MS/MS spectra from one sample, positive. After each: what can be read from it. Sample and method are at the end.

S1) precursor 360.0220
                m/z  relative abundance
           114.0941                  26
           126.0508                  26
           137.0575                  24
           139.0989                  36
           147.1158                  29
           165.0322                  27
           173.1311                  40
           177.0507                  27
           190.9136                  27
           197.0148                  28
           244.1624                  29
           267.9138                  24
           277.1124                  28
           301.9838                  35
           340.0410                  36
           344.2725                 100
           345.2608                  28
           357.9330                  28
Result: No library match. No confident formula. Observed at 3.3 min.

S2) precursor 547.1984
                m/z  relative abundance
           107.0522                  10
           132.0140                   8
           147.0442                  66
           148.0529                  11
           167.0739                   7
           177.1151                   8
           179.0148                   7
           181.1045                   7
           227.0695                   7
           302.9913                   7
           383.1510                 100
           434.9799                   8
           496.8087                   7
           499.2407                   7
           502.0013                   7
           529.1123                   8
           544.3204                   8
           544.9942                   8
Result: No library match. Tentative formulas, best first: C27H30F3N4O3S+ 0.26. Observed at 4.6 min.

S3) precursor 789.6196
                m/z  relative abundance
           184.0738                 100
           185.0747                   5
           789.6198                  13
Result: [M+H]+ of PC 36:1, C44H86NO8P. The selected precursor is its M+1 isotope peak. Observed at 6.4 min.

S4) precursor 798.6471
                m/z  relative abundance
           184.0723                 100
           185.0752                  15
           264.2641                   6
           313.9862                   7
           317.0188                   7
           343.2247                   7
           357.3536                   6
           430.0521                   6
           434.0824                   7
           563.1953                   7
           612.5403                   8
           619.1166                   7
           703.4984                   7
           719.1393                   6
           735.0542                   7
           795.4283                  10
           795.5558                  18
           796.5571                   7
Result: A weak lead: SM 40:4;O2, C45H85N2O6P, [M+NH4]+. Observed at 6.6 min.
Peaks: 184.0723: C7H10N3O3+; 343.2247: C15H36O6P+; 357.3536: C26H45+

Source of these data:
Source: Homo sapiens
Mass spectrometer: impact
Preparation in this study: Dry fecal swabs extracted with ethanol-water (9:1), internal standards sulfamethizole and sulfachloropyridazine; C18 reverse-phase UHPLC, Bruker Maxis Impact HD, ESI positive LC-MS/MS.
Sample metadata: time: day 0; extract: ethanol-water (9:1); clinical group: healthy; method: C18 reverse phase, ESI positive, Maxis Impact HD; material: feces
Dataset: Malawi Legume Study
